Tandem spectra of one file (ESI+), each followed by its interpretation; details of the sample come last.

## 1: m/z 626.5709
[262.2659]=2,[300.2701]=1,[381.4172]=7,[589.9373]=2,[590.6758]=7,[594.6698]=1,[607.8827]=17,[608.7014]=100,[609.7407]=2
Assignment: Reads as inorganic or metal-containing ion. tR 23.9 min.

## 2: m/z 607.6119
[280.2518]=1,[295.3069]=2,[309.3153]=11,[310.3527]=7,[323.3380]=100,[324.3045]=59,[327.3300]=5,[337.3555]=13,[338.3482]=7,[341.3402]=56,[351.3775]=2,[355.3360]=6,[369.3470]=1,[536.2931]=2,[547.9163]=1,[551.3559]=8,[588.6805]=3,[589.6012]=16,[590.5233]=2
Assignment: Ion formula C39H79N2O2+; adduct and structure open. This scan alone may not settle the call. tR 24.2 min.

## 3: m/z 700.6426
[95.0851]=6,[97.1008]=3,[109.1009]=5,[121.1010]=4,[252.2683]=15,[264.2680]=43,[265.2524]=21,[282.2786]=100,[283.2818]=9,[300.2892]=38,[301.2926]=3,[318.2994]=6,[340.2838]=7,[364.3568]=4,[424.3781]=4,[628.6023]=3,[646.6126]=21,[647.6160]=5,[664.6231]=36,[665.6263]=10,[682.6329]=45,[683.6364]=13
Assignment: Ion C42H86NO6+, likely [M+H]+ of C42H85NO6; structure open. Class: Sphingolipids. tR 24.0 min.
Peak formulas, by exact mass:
  95.0851 C7H11+
  109.1009 C8H13+
  252.2683 C17H34N+
  264.2680 C18H34N+
  265.2524 C18H33O+
  282.2786 C18H36NO+
  300.2892 C18H38NO2+
  318.2994 C18H40NO3+
  340.2838 C20H38NO3+
  646.6126 C42H80NO3+
  664.6231 C42H82NO4+
  682.6329 C42H84NO5+

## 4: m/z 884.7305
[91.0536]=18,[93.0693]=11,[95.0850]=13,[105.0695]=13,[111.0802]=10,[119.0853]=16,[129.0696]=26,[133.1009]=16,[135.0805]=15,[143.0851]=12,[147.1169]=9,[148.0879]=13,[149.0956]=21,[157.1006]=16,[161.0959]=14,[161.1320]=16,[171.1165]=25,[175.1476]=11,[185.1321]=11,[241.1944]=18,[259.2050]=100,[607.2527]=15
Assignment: Best ion formula, uncertain: C55H98NO7+. tR 23.9 min.
Peak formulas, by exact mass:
  91.0536 C7H7+
  93.0693 C7H9+
  95.0850 C7H11+
  105.0695 C8H9+
  111.0802 C7H11O+
  119.0853 C9H11+
  129.0696 C10H9+
  133.1009 C10H13+
  135.0805 C9H11O+
  143.0851 C11H11+
  147.1169 C11H15+
  148.0879 C10H12O+•
  149.0956 C10H13O+
  157.1006 C12H13+
  161.0959 C11H13O+
  161.1320 C12H17+
  171.1165 C13H15+
  175.1476 C13H19+
  185.1321 C14H17+
  241.1944 C18H25+
  259.2050 C18H27O+

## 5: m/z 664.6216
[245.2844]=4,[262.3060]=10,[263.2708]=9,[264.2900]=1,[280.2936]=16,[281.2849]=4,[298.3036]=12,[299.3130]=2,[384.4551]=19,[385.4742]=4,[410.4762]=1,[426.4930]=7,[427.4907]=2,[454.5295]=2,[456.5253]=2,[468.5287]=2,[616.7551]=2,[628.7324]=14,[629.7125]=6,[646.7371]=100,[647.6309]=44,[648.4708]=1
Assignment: Ion formula C42H82NO4+; adduct and structure open. This scan alone may not settle the call. Much of the strong signal is not assigned to this ion. tR 24.3 min.

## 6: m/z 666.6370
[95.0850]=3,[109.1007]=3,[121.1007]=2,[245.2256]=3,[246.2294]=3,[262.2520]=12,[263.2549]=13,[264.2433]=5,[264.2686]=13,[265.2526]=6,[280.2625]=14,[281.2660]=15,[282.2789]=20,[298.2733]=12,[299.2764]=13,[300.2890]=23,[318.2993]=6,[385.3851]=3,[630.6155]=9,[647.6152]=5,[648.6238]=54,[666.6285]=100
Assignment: Neutral losses: 2 H2O to 630.6155. Low-mass fragments fit 95.0850 C7H11+. Formula: undetermined. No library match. tR 24.3 min.

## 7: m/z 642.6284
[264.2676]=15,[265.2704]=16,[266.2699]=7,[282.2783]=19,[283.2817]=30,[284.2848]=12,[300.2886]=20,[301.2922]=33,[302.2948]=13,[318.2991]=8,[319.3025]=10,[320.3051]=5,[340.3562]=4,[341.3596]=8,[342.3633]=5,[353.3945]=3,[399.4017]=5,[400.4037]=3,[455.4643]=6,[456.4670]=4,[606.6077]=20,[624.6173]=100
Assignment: Ion formula C40H82NO4+; adduct and structure open. The selected precursor is its M+2 isotope peak. tR 24.2 min.

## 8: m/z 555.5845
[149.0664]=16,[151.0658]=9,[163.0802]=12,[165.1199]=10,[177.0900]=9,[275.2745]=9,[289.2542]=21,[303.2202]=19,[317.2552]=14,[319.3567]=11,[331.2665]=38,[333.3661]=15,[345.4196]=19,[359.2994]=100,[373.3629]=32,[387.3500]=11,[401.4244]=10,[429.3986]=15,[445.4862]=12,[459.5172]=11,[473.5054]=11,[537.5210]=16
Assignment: Ion formula C40H75+; adduct and structure open. This scan alone may not settle the call. Much of the strong signal is not assigned to this ion. tR 24.6 min.

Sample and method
Source given for the study: soil microbial community
Instrument: LTQ Orbitrap Velos Pro
Method: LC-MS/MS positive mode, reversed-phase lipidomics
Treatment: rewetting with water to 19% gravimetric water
Time: 90 min after wet-up
Material: arid grassland soil
Dataset: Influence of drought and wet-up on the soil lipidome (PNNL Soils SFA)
